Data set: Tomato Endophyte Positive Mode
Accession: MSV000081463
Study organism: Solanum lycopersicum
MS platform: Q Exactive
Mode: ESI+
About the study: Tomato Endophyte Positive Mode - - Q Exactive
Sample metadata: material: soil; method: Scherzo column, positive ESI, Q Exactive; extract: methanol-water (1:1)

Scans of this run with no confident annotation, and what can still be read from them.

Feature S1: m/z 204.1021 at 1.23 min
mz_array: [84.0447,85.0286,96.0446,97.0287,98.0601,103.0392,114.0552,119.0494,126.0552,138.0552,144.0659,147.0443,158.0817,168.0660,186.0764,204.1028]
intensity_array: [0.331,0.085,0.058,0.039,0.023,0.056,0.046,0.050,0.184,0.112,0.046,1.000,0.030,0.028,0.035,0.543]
Likely formula C12H13NO2 ([M+H]+, ion C12H14NO2+). This scan alone may not settle the call. (p = 0.82).
Chance of each structure: N-cyclopropyl-3-(4-hydroxyphenyl)prop-2-enamide, O=C(C=Cc1ccc(O)cc1)NC1CC1 as [M+H]+, p=47% | 3-(4-hydroxyphenyl)-N-[(2R)-2-hydroxypropyl]prop-2-enamide, CC(O)CNC(=O)C=Cc1ccc(O)cc1 as [M+H-H2O]+, p=7% | something else, p=46%
Peak formulas, by exact mass: 84.0447: C4H6NO+ | 85.0286: C4H5O2+ | 96.0446: C5H6NO+ | 114.0552: C5H8NO2+ (C7H6 lost) | 119.0494: C8H7O+ (C4H7NO lost) | 126.0552: C6H8NO2+ (C6H6 lost) | 138.0552: C7H8NO2+ (C5H6 lost) | 147.0443: C9H7O2+ (C3H7N lost) | 204.1028: C12H14NO2+ precursor

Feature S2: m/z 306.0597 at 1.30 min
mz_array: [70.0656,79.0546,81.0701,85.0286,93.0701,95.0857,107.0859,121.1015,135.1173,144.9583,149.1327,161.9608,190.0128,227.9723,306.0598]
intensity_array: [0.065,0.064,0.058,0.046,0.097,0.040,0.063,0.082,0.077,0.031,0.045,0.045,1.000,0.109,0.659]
By mass alone: 93.0701 C7H9+, 81.0701 C6H9+, 79.0546 C6H7+, 70.0656 C4H8N+.

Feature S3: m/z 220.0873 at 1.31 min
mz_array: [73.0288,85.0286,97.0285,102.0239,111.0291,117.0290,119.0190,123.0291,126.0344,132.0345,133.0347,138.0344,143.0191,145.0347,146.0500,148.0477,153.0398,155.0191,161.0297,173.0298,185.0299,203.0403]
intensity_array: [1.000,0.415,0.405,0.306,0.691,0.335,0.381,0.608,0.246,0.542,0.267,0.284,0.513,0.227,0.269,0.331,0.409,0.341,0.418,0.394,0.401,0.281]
Unassigned.

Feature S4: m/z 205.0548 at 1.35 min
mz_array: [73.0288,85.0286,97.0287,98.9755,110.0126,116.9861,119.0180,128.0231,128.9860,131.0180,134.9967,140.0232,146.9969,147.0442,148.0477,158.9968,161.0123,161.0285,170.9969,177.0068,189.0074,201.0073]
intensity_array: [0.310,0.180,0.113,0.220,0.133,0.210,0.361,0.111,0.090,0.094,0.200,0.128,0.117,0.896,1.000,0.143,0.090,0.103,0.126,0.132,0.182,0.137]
By mass alone: 97.0287 C5H5O2+, 85.0286 C4H5O2+, 73.0288 C3H5O2+.

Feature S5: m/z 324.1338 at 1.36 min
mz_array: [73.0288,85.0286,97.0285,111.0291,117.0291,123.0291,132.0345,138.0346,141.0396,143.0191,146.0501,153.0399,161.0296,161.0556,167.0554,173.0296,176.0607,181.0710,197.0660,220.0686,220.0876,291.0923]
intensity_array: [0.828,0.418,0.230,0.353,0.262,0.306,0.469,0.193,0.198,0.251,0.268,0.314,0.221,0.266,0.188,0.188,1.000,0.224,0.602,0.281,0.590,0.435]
By mass alone: 97.0285 C5H5O2+, 85.0286 C4H5O2+, 73.0288 C3H5O2+.

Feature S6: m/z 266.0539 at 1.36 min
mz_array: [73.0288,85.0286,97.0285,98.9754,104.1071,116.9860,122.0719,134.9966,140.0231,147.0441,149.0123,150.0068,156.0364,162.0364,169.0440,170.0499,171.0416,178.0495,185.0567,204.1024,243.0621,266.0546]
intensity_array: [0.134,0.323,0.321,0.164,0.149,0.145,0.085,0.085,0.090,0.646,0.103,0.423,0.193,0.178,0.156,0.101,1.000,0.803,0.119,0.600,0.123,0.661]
By mass alone: 97.0285 C5H5O2+, 85.0286 C4H5O2+, 73.0288 C3H5O2+.

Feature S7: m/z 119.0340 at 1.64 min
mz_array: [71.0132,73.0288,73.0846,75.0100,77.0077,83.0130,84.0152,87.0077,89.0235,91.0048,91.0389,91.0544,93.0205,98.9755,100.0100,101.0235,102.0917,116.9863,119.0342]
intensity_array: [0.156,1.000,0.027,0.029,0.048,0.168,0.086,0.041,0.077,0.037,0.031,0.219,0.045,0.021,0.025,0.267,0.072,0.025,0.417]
Likely formula C4H6O4 ([M+H]+, ion C4H7O4+). (p = 0.84).
Peak formulas, by exact mass: 71.0132: C3H3O2+ (CH4O2 lost) | 73.0288: C3H5O2+ (CH2O2 lost) | 83.0130: C4H3O2+ (2 H2O lost) | 87.0077: C3H3O3+ (CH4O lost) | 89.0235: C3H5O3+ (CH2O lost) | 101.0235: C4H5O3+ (H2O lost) | 119.0342: C4H7O4+ precursor

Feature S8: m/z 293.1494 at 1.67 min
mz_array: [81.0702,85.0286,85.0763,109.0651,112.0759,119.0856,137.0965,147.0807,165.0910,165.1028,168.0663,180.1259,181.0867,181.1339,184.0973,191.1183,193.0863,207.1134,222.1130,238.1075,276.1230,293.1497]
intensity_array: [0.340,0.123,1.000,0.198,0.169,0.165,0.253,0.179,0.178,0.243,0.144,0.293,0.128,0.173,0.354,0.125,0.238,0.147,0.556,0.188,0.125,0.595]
Ion formula probably C15H21N2O4+. (p = 0.63).
Peak formulas, by exact mass: 81.0702: C6H9+ | 85.0286: C4H5O2+ | 85.0763: C4H9N2+ | 109.0651: C7H9O+ | 112.0759: C6H10NO+ | 119.0856: C9H11+ | 137.0965: C9H13O+ | 147.0807: C10H11O+ | 165.0910: C10H13O2+ | 165.1028: C9H13N2O+ | 168.0663: C8H10NO3+ | 180.1259: C10H16N2O+• | 181.0867: C10H13O3+ | 181.1339: C10H17N2O+ | 184.0973: C9H14NO3+ | 191.1183: C11H15N2O+ | 193.0863: C11H13O3+ | 207.1134: C11H15N2O2+ (C4H6O2 lost) | 222.1130: C12H16NO3+ (C3H5NO lost) | 238.1075: C12H16NO4+ (C3H5N lost) | 276.1230: C15H18NO4+ (NH3 lost) | 293.1497: C15H21N2O4+ precursor

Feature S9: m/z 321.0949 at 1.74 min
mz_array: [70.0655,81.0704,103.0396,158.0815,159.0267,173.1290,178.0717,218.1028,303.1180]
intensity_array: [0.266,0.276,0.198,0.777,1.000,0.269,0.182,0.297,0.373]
By mass alone: 173.1290 C8H17N2O2+, 158.0815 C7H12NO3+, 103.0396 C4H7O3+, 81.0704 C6H9+, 70.0655 C4H8N+.

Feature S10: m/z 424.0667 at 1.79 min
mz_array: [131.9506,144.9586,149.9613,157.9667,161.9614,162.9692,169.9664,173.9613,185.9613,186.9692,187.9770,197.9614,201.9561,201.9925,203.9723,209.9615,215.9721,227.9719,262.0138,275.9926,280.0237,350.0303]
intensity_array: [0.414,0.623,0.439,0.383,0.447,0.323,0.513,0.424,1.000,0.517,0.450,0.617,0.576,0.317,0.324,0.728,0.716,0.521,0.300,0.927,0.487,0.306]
Likely inorganic or metal-containing ion. (p = 0.80)

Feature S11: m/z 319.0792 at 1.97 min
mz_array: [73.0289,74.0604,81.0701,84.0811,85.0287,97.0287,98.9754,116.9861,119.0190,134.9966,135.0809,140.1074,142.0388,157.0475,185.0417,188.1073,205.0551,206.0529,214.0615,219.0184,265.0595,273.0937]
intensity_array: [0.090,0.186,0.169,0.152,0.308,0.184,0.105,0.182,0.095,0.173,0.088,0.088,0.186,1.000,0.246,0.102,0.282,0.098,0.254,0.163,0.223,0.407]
By mass alone: 140.1074 C8H14NO+, 135.0809 C9H11O+, 97.0287 C5H5O2+, 85.0287 C4H5O2+, 84.0811 C5H10N+, 81.0701 C6H9+, 74.0604 C3H8NO+, 73.0289 C3H5O2+.

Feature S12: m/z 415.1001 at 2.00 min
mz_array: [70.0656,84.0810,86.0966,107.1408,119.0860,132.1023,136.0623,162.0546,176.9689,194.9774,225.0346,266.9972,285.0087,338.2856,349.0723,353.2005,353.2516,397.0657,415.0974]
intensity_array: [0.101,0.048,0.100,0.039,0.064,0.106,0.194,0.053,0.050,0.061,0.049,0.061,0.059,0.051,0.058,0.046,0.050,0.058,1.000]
By mass alone: 132.1023 C6H14NO2+, 119.0860 C9H11+, 86.0966 C5H12N+, 84.0810 C5H10N+, 70.0656 C4H8N+.

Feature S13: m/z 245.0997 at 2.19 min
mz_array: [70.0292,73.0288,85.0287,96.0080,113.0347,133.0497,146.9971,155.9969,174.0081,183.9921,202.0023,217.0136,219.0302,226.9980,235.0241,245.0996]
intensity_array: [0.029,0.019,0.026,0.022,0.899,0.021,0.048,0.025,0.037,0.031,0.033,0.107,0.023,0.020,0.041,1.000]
By mass alone: 113.0347 C4H5N2O2+. Candidate ion formulas, none certain: C7H13N6O4+ (score 0.12, explains 51%).

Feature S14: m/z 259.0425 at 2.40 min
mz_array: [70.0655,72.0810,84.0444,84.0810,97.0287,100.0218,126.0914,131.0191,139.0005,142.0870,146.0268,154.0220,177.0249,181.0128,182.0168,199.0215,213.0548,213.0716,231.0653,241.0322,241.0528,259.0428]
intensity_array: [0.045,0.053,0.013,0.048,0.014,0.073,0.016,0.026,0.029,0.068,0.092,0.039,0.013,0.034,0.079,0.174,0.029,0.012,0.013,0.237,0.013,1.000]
Precursor loses H2O to 241.0322, C2H4O2 to 199.0215. By mass alone: 97.0287 C5H5O2+, 84.0444 C4H6NO+.

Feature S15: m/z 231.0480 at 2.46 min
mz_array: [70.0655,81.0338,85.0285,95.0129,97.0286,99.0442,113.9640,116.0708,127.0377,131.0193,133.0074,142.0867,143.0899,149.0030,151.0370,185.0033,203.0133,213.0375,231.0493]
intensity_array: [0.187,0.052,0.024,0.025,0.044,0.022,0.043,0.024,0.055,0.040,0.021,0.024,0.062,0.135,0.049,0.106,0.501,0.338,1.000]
Precursor loses H2O to 213.0375. By mass alone: 81.0338 C5H5O+.

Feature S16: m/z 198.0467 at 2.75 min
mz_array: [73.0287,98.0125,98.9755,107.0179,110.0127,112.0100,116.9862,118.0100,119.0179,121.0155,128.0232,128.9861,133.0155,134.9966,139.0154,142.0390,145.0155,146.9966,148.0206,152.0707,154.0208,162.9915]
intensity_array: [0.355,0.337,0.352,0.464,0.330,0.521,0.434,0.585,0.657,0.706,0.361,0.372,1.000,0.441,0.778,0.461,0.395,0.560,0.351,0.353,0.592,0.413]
By mass alone: 152.0707 C8H10NO2+.

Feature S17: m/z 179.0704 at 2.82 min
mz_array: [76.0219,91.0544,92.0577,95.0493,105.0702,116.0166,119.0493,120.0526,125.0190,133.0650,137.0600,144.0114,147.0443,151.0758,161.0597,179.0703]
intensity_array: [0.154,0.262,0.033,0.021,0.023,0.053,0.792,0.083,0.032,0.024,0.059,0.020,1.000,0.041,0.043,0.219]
Likely Methyl 4-hydroxycinnamate, COC(=O)C=Cc1ccc(O)cc1 or a close isomer (C10H10O3, [M+H]+). Class: Cinnamic acids and derivatives. (p = 0.72).
Chance of each structure for C10H10O3 [M+H]+: Methyl 4-hydroxycinnamate, COC(=O)C=Cc1ccc(O)cc1, p=32% | methyl (2E)-3-(3-hydroxyphenyl)acrylate, COC(=O)C=Cc1cccc(O)c1, p=4% | something else, p=64%
Peak formulas, by exact mass: 91.0544: C7H7+ (C3H4O3 lost) | 119.0493: C8H7O+ (C2H4O2 lost) | 137.0600: C8H9O2+ (C2H2O lost) | 147.0443: C9H7O2+ (CH4O lost) | 151.0758: C9H11O2+ (CO lost) | 161.0597: C10H9O2+ (H2O lost) | 179.0703: C10H11O3+ precursor

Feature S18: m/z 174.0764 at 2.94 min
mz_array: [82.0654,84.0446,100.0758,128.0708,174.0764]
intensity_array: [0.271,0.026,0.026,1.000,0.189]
Likely formula C7H11NO4 ([M+H]+, ion C7H12NO4+). Class: Carboxylic acids and derivatives. (p = 0.85).
Peak formulas, by exact mass: 82.0654: C5H8N+ (C2H4O4 lost) | 128.0708: C6H10NO2+ (CH2O2 lost) | 174.0764: C7H12NO4+ precursor

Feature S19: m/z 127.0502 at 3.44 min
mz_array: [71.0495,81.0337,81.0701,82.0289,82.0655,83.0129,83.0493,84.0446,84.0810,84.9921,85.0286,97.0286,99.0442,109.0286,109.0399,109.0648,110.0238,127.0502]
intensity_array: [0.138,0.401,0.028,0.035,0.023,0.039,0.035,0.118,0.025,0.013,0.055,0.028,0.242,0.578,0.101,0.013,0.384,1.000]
Composition C5H7N2O2+; not identified further.

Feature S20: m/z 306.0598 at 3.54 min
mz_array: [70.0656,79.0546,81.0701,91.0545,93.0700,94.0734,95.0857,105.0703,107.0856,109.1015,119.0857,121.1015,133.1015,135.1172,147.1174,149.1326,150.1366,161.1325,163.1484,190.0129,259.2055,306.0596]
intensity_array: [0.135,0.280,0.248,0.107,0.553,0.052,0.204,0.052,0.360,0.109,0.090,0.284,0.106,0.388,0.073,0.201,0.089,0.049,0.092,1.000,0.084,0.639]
By mass alone: 105.0703 C8H9+, 95.0857 C7H11+, 93.0700 C7H9+, 91.0545 C7H7+, 81.0701 C6H9+, 79.0546 C6H7+, 70.0656 C4H8N+.

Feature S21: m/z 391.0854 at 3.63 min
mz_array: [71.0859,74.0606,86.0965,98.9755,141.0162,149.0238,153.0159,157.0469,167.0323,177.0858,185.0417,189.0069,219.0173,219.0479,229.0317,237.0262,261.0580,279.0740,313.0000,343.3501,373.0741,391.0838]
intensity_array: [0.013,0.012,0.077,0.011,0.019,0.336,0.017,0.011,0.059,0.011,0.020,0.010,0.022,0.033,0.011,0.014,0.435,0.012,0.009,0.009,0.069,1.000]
Precursor loses H2O to 373.0741. By mass alone: 86.0965 C5H12N+.

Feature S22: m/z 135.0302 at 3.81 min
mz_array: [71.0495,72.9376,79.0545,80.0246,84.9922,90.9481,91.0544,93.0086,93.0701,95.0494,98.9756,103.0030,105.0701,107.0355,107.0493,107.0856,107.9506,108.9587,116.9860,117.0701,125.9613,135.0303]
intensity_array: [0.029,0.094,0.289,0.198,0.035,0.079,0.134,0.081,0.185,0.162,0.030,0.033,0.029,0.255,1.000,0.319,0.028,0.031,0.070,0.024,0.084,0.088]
Composition C5H3N4O+; not identified further. This ion alone may not settle the call. Much of the strong signal is not assigned to this ion.
